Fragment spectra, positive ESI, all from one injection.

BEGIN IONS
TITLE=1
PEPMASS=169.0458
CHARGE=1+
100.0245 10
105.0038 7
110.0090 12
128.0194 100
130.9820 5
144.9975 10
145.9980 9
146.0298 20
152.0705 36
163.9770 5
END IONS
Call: Reads as magnesium adduct ion (MgC5H9N2O3+). Estimated probability 0.93. RT = 0.6 min

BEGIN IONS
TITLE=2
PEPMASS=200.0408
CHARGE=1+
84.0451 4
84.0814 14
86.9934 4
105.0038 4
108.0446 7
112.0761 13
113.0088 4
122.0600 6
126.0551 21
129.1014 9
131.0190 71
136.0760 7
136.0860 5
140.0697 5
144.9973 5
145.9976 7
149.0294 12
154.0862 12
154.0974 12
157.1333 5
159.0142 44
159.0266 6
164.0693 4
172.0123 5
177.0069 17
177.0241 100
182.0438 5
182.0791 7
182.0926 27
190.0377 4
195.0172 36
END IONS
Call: Unknown. RT = 0.7 min

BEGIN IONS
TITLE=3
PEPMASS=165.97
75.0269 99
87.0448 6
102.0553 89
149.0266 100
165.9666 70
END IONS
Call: No annotation. RT = 0.5 min

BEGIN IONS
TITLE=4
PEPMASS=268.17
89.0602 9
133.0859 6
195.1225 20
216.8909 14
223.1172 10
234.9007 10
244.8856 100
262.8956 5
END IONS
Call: Small ions: 89.0602 C4H9O2+. RT = 0.3 min

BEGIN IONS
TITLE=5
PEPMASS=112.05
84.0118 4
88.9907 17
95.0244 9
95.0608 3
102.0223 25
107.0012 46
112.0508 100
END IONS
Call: Small ions: 95.0244 C4H3N2O+. RT = 0.6 min

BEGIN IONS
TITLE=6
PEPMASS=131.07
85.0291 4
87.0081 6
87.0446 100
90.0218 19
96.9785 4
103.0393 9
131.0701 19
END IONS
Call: Small ions: 103.0393 C4H7O3+, 87.0446 C4H7O2+, 87.0081 C3H3O3+. RT = 0.1 min

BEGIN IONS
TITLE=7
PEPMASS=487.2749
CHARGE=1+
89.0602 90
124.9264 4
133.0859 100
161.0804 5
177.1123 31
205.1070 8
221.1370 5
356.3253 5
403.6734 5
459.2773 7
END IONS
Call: Small ions: 89.0602 C4H9O2+. Often a marker: 89.0602 (polyethylene glycol unit); isomers are possible. RT = 0.1 min

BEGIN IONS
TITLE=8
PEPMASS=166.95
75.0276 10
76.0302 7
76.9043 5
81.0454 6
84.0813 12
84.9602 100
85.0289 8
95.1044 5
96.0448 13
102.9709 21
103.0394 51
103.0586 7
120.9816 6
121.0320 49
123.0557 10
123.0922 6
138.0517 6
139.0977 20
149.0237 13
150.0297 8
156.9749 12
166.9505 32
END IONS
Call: No confident match or formula. RT = 0.6 min

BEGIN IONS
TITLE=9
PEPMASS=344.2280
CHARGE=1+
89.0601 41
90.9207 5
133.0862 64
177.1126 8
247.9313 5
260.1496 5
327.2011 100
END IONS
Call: Small ions: 89.0601 C4H9O2+. Often a marker: 89.0601 (polyethylene glycol unit); isomers are possible. RT = 0.4 min

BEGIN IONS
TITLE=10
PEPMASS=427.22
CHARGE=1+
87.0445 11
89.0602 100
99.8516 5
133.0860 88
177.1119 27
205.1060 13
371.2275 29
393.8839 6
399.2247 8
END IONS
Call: Small ions: 89.0602 C4H9O2+, 87.0445 C4H7O2+. Often a marker: 89.0602 (polyethylene glycol unit); isomers are possible. RT = 0.1 min

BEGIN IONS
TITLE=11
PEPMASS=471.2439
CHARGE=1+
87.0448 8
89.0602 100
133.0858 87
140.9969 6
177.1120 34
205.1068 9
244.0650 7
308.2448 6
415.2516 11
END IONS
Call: Small ions: 89.0602 C4H9O2+, 87.0448 C4H7O2+. Often a marker: 89.0602 (polyethylene glycol unit); isomers are possible. RT = 0.1 min

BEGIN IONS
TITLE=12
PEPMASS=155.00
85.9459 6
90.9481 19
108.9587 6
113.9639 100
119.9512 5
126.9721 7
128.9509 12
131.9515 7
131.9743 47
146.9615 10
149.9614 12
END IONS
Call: Likely inorganic or metal-containing ion. Estimated probability 0.80. RT = 0.4 min

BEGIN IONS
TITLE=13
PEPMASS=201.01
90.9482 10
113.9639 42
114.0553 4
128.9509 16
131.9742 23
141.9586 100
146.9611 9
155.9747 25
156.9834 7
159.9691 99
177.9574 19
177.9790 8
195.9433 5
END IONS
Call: Likely inorganic or metal-containing ion. Estimated probability 0.80. RT = 0.3 min

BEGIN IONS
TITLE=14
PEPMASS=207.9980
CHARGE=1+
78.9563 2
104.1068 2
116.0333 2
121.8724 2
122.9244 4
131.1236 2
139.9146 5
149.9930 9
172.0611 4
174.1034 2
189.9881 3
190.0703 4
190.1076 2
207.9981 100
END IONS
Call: No confident match or formula. RT = 0.5 min

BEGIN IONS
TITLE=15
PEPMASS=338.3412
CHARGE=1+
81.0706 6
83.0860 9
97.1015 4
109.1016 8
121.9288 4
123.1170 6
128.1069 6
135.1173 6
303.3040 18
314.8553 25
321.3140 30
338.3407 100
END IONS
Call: Small ions: 135.1173 C10H15+, 109.1016 C8H13+, 83.0860 C6H11+. RT = 0.2 min

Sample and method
Sample origin: Homo sapiens
MS platform: Q Exactive
Method: Q Exactive
Material: feces
Data set: AMG SeedGrant
